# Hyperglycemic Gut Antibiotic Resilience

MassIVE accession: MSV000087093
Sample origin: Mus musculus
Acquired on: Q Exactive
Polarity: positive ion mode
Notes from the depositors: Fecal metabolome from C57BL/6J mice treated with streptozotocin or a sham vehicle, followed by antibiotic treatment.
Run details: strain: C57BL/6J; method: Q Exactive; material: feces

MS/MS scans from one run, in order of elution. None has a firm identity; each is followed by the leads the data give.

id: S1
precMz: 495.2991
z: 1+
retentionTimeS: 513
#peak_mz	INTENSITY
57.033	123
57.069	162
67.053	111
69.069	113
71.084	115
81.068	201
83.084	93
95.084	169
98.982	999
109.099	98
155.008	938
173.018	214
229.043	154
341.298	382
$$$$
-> By mass alone: 57.069 C4H9+, 57.033 C3H5O+.

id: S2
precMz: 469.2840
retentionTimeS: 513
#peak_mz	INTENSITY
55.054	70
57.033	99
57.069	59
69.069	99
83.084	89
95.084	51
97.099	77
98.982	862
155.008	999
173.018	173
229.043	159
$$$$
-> By mass alone: 57.069 C4H9+, 57.033 C3H5O+, 55.054 C4H7+.

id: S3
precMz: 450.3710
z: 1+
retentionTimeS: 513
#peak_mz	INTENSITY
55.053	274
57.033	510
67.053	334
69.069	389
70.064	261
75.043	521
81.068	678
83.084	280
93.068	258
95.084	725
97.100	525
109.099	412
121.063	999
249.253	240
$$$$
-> By mass alone: 57.033 C3H5O+, 55.053 C4H7+.

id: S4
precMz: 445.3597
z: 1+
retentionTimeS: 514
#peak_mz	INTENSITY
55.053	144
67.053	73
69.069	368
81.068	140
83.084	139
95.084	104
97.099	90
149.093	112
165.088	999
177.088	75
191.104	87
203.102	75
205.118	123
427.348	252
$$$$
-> Mass differences fit H2O to 427.348. By mass alone: 55.053 C4H7+.

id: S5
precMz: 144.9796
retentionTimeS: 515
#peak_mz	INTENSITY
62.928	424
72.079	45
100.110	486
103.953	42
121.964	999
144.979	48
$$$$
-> Reads as inorganic or metal-containing ion. Estimated probability 0.80.

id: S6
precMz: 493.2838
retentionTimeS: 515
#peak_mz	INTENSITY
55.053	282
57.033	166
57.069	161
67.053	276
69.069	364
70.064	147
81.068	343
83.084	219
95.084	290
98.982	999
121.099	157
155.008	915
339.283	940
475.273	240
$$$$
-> Mass differences fit H2O to 475.273. By mass alone: 57.033 C3H5O+, 55.053 C4H7+.

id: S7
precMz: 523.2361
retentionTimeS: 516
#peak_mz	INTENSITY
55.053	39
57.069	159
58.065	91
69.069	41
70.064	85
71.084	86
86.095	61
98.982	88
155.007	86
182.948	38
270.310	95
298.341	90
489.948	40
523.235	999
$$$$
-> By mass alone: 58.065 C3H8N+, 57.069 C4H9+, 55.053 C4H7+.

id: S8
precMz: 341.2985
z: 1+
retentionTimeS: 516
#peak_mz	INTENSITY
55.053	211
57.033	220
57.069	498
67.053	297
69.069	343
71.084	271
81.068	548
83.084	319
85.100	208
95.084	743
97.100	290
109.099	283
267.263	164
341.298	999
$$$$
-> By mass alone: 57.069 C4H9+, 57.033 C3H5O+, 55.053 C4H7+.

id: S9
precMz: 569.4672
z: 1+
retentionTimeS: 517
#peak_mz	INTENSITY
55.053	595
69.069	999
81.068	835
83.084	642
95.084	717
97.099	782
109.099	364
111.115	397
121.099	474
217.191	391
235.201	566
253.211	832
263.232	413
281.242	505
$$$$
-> By mass alone: 55.053 C4H7+.

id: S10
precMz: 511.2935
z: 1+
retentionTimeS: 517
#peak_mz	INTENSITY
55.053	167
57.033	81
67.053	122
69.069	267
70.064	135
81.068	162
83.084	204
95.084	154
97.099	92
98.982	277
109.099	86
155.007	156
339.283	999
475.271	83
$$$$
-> By mass alone: 57.033 C3H5O+, 55.053 C4H7+.

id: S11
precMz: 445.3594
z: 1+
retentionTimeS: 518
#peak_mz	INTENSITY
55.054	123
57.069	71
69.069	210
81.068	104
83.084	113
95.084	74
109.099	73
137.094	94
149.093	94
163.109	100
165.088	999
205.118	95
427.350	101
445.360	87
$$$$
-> By mass alone: 57.069 C4H9+, 55.054 C4H7+.

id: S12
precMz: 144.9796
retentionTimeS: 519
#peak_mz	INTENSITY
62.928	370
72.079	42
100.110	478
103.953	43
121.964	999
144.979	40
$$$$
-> Reads as inorganic or metal-containing ion. Estimated probability 0.80.

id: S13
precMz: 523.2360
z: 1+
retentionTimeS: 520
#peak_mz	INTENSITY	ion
57.032	90	C3H5O+
57.069	251	C4H9+
58.065	116	C3H8N+
70.064	158
86.095	140	C5H12N+
97.022	96
98.982	275
136.019	119
404.318	119
523.235	999	C28H35N4O4S+ precursor
$$$$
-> Tentative composition C28H35N4O4S+. Estimated probability 0.63.
Chance of each structure for C28H31N3O4S [M+NH4]+: Tolafentrine, COc1cc2c(cc1OC)C1CN(C)CCC1N=C2c1ccc(NS(=O)(=O)c2ccc(C)cc2)cc1, p=30%; not listed, p=70%

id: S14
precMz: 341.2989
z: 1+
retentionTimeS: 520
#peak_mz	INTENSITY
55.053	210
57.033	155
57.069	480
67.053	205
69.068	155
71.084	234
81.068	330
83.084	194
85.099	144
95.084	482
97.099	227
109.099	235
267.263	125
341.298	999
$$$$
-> By mass alone: 57.069 C4H9+, 55.053 C4H7+.

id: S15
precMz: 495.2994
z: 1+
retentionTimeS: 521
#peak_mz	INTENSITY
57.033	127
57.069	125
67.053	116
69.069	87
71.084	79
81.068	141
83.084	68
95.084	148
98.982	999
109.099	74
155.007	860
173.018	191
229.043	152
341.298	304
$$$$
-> By mass alone: 57.069 C4H9+.
